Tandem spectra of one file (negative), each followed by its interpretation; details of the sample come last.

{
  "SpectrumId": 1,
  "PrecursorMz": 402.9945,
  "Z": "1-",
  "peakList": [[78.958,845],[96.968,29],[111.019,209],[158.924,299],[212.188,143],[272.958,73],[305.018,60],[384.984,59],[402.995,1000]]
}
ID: Likely Uridine 5'-diphosphate, O=c1ccn(C2OC(COP(=O)(O)OP(=O)(O)O)C(O)C2O)c(=O)[nH]1 (C9H14N2O12P2, [M-H]-). Retention time: 802 s.

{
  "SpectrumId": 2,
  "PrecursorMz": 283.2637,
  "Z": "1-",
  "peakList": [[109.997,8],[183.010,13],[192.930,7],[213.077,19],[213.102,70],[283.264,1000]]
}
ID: Ion formula C18H35O2-; adduct and structure open. Retention time: 152 s.

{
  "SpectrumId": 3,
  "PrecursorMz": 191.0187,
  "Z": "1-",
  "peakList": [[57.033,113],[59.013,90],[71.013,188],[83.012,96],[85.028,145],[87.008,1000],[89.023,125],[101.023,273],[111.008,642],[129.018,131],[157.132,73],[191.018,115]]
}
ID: Likely formula C6H8O7 ([M-H]-, ion C6H7O7-). Retention time: 719 s.

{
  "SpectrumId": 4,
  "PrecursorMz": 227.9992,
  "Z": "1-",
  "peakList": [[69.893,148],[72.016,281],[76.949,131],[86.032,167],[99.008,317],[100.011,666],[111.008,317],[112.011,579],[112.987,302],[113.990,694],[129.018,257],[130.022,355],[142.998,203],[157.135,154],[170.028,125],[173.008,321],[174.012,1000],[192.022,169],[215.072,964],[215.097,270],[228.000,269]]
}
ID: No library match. Formula: undetermined. Precursor loses H3PO4 to 130.022. Retention time: 613 s.

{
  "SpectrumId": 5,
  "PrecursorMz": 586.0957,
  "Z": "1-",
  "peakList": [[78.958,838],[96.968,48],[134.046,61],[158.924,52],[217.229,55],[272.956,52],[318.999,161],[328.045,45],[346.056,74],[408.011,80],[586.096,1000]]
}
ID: Likely formula C17H27N5O14P2 ([M-H]-, ion C17H26N5O14P2-). Retention time: 531 s.

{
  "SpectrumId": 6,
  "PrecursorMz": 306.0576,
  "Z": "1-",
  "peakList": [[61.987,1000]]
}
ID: Likely inorganic or metal-containing ion. Retention time: 409 s.

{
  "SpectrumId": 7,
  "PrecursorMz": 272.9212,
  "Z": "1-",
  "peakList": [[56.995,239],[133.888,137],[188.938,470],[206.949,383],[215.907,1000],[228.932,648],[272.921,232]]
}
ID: Likely inorganic or metal-containing ion. Retention time: 1473 s.

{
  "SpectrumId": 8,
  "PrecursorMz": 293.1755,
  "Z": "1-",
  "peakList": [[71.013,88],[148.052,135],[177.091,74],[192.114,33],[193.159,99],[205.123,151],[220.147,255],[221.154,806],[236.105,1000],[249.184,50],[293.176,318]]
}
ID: Best ion formula, uncertain: C17H25O4-. The call may need more than this one scan. Retention time: 157 s.
Ranked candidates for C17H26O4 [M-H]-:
  CC(C)(C)C1=CC(O)(CCC(=O)O)C=C(C(C)(C)C)C1=O, p=0.17
  (3,5-ditert-butyl-4-hydroxyphenyl) 3-hydroxypropanoate, CC(C)(C)c1cc(OC(=O)CCO)cc(C(C)(C)C)c1O, p=0.03
  something else, p=0.80
Annotated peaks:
  m/z 293.176 C17H25O4- precursor
  m/z 236.105 C13H16O4-•
  m/z 220.147 C14H20O2-•
  m/z 193.159 C13H21O- loss of C4H4O3

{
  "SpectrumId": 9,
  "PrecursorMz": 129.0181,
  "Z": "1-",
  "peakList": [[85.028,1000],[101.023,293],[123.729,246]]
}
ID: Likely formula C5H6O4 ([M-H]-, ion C5H5O4-). Retention time: 740 s.

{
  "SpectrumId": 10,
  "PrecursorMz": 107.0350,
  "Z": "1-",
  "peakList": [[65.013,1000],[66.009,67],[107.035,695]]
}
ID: Best ion formula, uncertain: C3H7O4-. Some main peaks are unassigned, so the spectrum may be mixed. Retention time: 23 s.

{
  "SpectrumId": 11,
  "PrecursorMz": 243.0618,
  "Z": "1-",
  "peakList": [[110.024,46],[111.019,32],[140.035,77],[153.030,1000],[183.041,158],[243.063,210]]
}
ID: Ion formula C9H11N2O6-; adduct and structure open. Retention time: 512 s.

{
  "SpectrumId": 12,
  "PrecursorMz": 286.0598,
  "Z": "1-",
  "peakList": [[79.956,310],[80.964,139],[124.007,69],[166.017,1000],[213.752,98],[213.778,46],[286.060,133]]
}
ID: Likely formula C8H17NO8S ([M-H]-, ion C8H16NO8S-). Retention time: 694 s.

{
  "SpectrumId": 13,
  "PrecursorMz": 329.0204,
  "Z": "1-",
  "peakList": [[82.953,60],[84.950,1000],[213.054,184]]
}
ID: Likely inorganic or metal-containing ion. Retention time: 388 s.

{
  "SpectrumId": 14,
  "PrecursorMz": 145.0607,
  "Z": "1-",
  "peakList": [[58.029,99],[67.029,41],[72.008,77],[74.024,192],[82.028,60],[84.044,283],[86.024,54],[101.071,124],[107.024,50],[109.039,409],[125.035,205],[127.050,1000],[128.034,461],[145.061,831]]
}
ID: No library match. Formula: undetermined. Precursor loses NH3 to 128.034, H2O to 127.050, 2 H2O to 109.039, CO2 to 101.071. Retention time: 673 s.

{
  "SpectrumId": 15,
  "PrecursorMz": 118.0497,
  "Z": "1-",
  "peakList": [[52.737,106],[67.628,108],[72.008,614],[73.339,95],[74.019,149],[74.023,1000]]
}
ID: Likely formula C4H9NO3 ([M-H]-, ion C4H8NO3-). Retention time: 644 s.

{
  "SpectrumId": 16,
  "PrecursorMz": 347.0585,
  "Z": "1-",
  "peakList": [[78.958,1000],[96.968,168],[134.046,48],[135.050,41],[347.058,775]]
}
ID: Likely inorganic or metal-containing ion. Retention time: 644 s.

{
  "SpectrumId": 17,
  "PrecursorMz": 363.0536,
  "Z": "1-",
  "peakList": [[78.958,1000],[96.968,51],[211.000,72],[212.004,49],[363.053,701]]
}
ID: Likely inorganic or metal-containing ion. Retention time: 819 s.

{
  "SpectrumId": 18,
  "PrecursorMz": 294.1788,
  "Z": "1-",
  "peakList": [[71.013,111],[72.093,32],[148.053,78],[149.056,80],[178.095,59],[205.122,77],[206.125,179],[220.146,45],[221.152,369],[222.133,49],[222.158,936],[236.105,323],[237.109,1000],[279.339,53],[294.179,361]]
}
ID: Ion formula C17H25O4-; adduct and structure open. The selected precursor is its M+1 isotope peak. Retention time: 164 s.

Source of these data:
Species: Mus musculus
Mass spectrometer: Thermo Q Exactive HF hybrid Orbitrap
Health: hyperglycemia-associated retinopathy (phase I ROP model)
Strain: C57BL/6J
Material: Retina
Time: postnatal day 10
Treatment: streptozotocin 50 mg/kg/day i.p. P1-P9
Method: HILIC; SeQuant ZIC-pHILIC (150 x 2.1mm, 5um)
Extract: 80% methanol
Study: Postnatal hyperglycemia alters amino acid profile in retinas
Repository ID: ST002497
